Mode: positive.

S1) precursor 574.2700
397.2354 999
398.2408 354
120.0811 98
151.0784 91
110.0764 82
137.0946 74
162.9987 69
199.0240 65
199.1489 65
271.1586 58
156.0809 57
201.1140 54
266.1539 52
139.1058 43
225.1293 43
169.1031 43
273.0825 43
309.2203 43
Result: Tentative composition C29H42NaO10+. What was isolated is the M+1 isotope of that ion. Elutes at 5.8 min.

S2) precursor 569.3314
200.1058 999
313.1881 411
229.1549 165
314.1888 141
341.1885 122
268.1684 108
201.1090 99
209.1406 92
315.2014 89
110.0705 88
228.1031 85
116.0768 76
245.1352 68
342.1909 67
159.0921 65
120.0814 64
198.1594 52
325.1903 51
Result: Formula: undetermined. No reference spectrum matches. Elutes at 5.5 min.

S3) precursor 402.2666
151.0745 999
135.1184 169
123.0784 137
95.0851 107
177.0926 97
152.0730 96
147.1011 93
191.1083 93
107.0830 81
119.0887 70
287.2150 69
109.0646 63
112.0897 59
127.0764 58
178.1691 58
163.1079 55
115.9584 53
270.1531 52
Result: Assigned ions: 151.0745 C9H11O2+, 95.0851 C7H11+. Tentative composition C21H40NO4S+. Elutes at 6.0 min.

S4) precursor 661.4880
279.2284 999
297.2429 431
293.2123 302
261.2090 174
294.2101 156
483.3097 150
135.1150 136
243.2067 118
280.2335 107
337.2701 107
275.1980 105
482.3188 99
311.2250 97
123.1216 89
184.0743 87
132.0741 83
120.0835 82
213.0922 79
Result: Formula: undetermined. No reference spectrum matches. Elutes at 6.1 min.

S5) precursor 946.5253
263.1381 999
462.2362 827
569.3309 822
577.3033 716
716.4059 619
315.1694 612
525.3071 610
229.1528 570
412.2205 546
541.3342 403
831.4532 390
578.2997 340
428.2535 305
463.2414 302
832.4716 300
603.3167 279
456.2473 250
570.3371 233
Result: Formula: undetermined. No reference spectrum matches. Elutes at 5.9 min.

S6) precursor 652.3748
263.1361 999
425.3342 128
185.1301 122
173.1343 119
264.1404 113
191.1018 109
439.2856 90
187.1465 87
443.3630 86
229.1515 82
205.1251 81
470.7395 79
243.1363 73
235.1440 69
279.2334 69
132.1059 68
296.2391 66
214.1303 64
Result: Formula: undetermined. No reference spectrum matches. Elutes at 5.9 min.

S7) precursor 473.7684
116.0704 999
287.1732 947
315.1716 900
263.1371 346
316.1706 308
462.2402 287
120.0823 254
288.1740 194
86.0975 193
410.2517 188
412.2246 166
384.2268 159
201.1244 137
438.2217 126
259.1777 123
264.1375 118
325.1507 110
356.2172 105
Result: Fragments with one fitting formula: 116.0704 C5H10NO2+. Formula: undetermined. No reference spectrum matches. Elutes at 5.9 min.

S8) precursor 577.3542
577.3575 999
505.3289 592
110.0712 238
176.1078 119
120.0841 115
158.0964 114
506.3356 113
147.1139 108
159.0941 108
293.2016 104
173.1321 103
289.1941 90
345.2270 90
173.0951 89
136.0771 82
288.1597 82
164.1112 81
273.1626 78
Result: Fragments with one fitting formula: 173.1321 C13H17+, 158.0964 C11H12N+. Formula: undetermined. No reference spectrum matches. Elutes at 5.3 min.

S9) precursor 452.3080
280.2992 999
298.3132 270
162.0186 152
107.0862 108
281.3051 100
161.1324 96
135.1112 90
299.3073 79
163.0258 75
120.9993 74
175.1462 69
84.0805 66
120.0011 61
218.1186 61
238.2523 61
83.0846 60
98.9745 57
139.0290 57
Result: Fragments with one fitting formula: 161.1324 C12H17+, 107.0862 C8H11+, 84.0805 C5H10N+. Formula: undetermined. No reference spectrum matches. Elutes at 7.1 min.

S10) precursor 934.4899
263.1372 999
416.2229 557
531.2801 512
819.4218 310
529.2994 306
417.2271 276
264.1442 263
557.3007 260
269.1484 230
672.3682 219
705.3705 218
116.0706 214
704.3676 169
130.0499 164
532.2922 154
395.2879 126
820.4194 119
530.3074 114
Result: Fragments with one fitting formula: 130.0499 C5H8NO3+, 116.0706 C5H10NO2+. Formula: undetermined. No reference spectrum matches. Elutes at 5.3 min.

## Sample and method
Organism: Mus musculus
Acquired on: maXis
Extract: methanol-water (7:3)
Material: caecum
Treatment: gavage of Taurocholic acid
Method: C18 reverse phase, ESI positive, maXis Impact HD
Health: healthy
Background: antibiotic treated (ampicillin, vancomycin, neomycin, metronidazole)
Data set: Antibiotic Mice All Tissue
Keywords: Antibiotics, Bile Acids, Mice tissue
MassIVE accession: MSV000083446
